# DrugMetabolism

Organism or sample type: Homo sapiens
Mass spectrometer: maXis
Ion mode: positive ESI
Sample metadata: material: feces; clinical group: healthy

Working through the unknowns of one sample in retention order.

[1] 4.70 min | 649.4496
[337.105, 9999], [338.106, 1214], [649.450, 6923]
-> Best ion formula, uncertain: C32H66NaO11+. Another ion of the same compound would help confirm this.

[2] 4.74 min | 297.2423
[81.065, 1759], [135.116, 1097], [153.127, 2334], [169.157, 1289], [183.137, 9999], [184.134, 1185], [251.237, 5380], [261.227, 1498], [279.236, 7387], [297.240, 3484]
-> Ion C18H33O3+, likely [M+H]+ of C18H32O3; structure open.
Assigned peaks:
- 297.240 = C18H33O3+ (precursor)
- 251.237 = C17H31O+ (loss of CH2O2)
- 183.137 = C11H19O2+ (loss of C7H14O)
- 169.157 = C11H21O+ (loss of C7H12O2)
- 153.127 = C10H17O+ (loss of C8H16O2)
- 135.116 = C10H15+ (loss of C8H18O3)

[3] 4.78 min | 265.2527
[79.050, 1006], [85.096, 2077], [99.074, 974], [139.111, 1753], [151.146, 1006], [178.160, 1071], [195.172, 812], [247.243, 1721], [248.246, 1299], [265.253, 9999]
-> The ion is C18H33O+. This scan alone may not settle the call.

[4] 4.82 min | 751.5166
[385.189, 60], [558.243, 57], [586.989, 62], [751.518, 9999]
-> Best ion formula, uncertain: C37H76NaO13+. Another ion of the same compound would help confirm this.

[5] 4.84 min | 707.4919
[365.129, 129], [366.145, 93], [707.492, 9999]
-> Best ion formula, uncertain: C35H72NaO12+. Another ion of the same compound would help confirm this.

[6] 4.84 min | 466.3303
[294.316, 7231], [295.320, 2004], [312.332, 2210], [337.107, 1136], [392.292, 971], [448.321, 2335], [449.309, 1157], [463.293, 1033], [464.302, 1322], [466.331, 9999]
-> A weak lead: LPE O-18:1, C23H48NO6P, [M+H]+.
Assigned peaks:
- 466.331 = C23H49NO6P+ (precursor)
- 448.321 = C23H47NO5P+ (loss of H2O)
- 392.292 = C20H43NO4P+ (loss of C3H6O2)
- 294.316 = C20H40N+ (loss of C3H9O6P)

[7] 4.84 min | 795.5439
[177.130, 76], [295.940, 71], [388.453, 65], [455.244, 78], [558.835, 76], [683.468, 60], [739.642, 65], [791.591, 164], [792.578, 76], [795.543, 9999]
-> Best ion formula, uncertain: C39H80NaO14+. Another ion of the same compound would help confirm this.

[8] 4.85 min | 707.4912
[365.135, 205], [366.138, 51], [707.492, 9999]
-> Best ion formula, uncertain: C35H72NaO12+. Another ion of the same compound would help confirm this.

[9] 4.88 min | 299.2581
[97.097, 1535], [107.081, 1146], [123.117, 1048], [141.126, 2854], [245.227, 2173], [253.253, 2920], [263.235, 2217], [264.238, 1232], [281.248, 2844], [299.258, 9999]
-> Ion C18H35O3+, likely [M+H]+ of C18H34O3; structure open.
Possible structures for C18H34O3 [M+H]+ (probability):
- 10-Oxooctadecanoic acid, CCCCCCCCC(=O)CCCCCCCCC(=O)O, p=0.13
- FA 18:1+1O, CCCCCCCCC1OC1CCCCCCCC(=O)O, p=0.05
- not listed, p=0.82
Assigned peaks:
- 299.258 = C18H35O3+ (precursor)
- 281.248 = C18H33O2+ (loss of H2O)
- 263.235 = C18H31O+ (loss of 2 H2O)
- 253.253 = C17H33O+ (loss of CH2O2)
- 245.227 = C18H29+ (loss of 3 H2O)
- 141.126 = C9H17O+ (loss of C9H18O2)
- 123.117 = C9H15+ (loss of C9H20O3)

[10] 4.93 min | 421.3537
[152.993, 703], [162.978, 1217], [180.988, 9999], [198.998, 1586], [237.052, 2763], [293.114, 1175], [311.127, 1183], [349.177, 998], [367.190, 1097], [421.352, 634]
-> The ion is C23H49O6+. This scan alone may not settle the call. Some main peaks are unassigned, so the spectrum may be mixed.

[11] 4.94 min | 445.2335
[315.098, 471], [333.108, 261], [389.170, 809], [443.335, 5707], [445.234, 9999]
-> Best ion formula, uncertain: C20H39NaO7P+.

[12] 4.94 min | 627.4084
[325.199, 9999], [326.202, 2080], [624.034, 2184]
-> Best ion formula, uncertain: C32H60NaO10+.

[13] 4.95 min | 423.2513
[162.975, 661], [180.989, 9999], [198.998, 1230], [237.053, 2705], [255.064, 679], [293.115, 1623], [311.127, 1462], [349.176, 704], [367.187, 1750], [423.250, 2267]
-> Likely dibutyl 2-dibutoxyphosphorylbutanedioate, CCCCOC(=O)CC(C(=O)OCCCC)P(=O)(OCCCC)OCCCC (C20H39O7P, [M+H]+).
Possible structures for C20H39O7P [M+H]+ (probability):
- dibutyl 2-dibutoxyphosphorylbutanedioate, CCCCOC(=O)CC(C(=O)OCCCC)P(=O)(OCCCC)OCCCC, p=0.76
- not listed, p=0.24
Assigned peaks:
- 423.250 = C20H40O7P+ (precursor)
- 367.187 = C16H32O7P+ (loss of C4H8)
- 349.176 = C16H30O6P+ (loss of C4H10O)
- 311.127 = C12H24O7P+ (loss of C8H16)
- 293.115 = C12H22O6P+ (loss of C8H18O)
- 255.064 = C8H16O7P+ (loss of C12H24)
- 237.053 = C8H14O6P+ (loss of C12H26O)
- 198.998 = C4H8O7P+
- 180.989 = C4H6O6P+

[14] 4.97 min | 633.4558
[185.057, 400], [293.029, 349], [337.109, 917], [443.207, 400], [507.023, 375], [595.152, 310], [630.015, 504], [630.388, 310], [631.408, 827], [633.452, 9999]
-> Best ion formula, uncertain: C32H66NaO10+. Another ion of the same compound would help confirm this.

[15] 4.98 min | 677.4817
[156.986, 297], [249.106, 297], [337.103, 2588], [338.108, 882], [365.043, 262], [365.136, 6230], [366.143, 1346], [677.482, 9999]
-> Best ion formula, uncertain: C34H70NaO11+. Another ion of the same compound would help confirm this.

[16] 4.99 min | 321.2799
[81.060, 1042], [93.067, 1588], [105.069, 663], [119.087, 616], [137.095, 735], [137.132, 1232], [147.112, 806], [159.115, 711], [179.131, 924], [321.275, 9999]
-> Best ion formula, uncertain: C21H37O2+. This scan alone may not settle the call.

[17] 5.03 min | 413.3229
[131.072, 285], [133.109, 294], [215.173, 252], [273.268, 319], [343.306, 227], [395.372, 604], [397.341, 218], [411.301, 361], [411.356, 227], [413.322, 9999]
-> Best ion formula, uncertain: C22H46NaO5+. Another ion of the same compound would help confirm this.

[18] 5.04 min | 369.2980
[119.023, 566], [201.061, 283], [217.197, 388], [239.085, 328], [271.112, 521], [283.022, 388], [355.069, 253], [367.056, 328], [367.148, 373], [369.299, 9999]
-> Best ion formula, uncertain: C22H41O4+. This scan alone may not settle the call.

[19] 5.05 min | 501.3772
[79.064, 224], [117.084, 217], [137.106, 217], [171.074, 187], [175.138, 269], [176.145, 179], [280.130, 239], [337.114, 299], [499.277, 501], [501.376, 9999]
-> Best ion formula, uncertain: C26H54NaO7+. Another ion of the same compound would help confirm this.

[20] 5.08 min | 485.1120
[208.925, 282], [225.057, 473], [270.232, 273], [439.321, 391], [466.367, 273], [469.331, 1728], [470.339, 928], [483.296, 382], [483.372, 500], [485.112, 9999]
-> Best ion formula, uncertain: C23H21F3N2NaO3S+. Another ion of the same compound would help confirm this.

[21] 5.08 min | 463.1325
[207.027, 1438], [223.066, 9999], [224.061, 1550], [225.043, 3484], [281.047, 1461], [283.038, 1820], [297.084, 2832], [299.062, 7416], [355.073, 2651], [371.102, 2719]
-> Best ion formula, uncertain: C23H22F3N2O3S+. This scan alone may not settle the call.

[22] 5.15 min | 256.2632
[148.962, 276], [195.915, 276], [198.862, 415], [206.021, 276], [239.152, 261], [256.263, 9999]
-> Best ion formula, uncertain: C16H34NO+.

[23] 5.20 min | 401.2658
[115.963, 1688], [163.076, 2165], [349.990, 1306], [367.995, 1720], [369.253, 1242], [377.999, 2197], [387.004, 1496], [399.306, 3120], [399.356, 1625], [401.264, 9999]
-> Best ion formula, uncertain: C23H38NaO4+. Another ion of the same compound would help confirm this. Some main peaks are unassigned, so the spectrum may be mixed.

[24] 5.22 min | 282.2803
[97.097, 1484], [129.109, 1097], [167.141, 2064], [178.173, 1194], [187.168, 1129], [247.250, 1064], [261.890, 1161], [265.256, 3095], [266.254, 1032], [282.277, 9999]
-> The ion is C18H36NO+. This scan alone may not settle the call.

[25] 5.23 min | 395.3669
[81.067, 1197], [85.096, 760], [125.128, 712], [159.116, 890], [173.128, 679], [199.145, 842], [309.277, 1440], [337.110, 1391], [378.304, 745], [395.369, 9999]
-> Best ion formula, uncertain: C29H47+. This scan alone may not settle the call.

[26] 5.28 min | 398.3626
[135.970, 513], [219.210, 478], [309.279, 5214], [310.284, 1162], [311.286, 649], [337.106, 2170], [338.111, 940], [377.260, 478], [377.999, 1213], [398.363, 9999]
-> Best ion formula, uncertain: C24H48NO3+.

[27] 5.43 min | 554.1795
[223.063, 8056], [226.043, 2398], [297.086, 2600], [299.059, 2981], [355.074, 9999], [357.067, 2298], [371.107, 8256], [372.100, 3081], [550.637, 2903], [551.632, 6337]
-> Likely siloxane background ion.

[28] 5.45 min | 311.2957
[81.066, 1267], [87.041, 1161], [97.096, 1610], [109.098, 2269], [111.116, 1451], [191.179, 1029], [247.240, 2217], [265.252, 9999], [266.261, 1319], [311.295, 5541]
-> Ion C20H39O2+, likely [M+H]+ of C20H38O2; structure open. Likely class: Fatty Acyls.
Assigned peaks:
- 311.295 = C20H39O2+ (precursor)
- 265.252 = C18H33O+ (loss of C2H6O)
- 247.240 = C18H31+ (loss of C2H8O2)
- 111.116 = C8H15+

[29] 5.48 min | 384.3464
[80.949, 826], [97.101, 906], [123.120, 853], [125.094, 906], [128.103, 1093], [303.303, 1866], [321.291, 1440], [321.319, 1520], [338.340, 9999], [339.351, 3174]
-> Ion C23H46NO3+, likely [M+H]+ of C23H45NO3; structure open.
Assigned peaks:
- 338.340 = C22H44NO+ (loss of CH2O2)
- 303.303 = C22H39+ (loss of CH7NO3)
- 125.094 = C8H13O+
- 97.101 = C7H13+

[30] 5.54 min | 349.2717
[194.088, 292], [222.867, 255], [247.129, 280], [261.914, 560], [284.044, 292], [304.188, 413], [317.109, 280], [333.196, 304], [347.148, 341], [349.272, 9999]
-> Best ion formula, uncertain: C22H37O3+. This scan alone may not settle the call.

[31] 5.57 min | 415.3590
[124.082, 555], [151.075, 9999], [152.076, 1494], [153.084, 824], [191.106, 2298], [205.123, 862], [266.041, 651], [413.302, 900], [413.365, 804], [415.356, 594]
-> Best ion formula, uncertain: C28H47O2+. This scan alone may not settle the call.
Possible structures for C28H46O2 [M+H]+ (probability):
- CC(C)=CCCC(C)CCCC(C)CCCC1(C)CCc2cc(O)c(C)c(C)c2O1, p=0.10
- CC(=CCCC1(C)CCc2cc(O)c(C)c(C)c2O1)CCCC(C)CCCC(C)C, p=0.09
- CC(=CCCC1(C)CCc2c(C)c(O)cc(C)c2O1)CCCC(C)CCCC(C)C, p=0.08
- CC(C)=CCCC(C)CCCC(C)CCCC1(C)CCc2c(C)c(O)cc(C)c2O1, p=0.08
- CC(=CCCC(C)CCCC1(C)CCc2cc(O)c(C)c(C)c2O1)CCCC(C)C, p=0.08
- not listed, p=0.57
Assigned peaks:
- 415.356 = C28H47O2+ (precursor)
- 205.123 = C13H17O2+
- 191.106 = C12H15O2+
- 151.075 = C9H11O2+

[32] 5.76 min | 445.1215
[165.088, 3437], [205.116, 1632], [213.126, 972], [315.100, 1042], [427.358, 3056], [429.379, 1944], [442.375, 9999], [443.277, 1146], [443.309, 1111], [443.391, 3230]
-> Likely siloxane background ion. This scan alone may not settle the call.

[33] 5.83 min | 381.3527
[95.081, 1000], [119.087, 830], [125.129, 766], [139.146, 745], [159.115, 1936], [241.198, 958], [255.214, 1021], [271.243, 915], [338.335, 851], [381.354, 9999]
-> Best ion formula, uncertain: C28H45+. This scan alone may not settle the call.

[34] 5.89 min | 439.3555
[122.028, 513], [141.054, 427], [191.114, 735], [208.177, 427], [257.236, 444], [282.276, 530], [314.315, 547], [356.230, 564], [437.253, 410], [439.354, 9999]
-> Best ion formula, uncertain: C30H47O2+. This scan alone may not settle the call.
